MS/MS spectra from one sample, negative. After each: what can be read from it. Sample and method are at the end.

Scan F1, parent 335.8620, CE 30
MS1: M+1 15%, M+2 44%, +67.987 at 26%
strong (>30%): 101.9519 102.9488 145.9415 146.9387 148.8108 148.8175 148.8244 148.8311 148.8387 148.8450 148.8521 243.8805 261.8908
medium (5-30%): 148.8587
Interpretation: Likely inorganic or metal-containing ion. RT = 0.1 min

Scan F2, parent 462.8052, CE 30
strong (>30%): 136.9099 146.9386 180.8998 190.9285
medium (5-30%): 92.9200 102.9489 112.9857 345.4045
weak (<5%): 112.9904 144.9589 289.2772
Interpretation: Likely inorganic or metal-containing ion. The spectrum may be mixed. RT = 0.1 min

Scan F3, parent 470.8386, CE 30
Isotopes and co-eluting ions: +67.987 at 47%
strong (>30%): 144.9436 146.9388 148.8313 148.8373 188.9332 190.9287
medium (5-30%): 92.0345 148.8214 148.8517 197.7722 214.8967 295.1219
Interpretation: Likely inorganic or metal-containing ion. RT = 0.1 min

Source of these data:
Source: Helicoverpa armigera
MS platform: Thermo Fusion Tribrid Orbitrap
Material: whole larvae
Treatment: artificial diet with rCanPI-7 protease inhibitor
Medium: artificial diet
Time: late response (48 h)
Method: negative mode
Sample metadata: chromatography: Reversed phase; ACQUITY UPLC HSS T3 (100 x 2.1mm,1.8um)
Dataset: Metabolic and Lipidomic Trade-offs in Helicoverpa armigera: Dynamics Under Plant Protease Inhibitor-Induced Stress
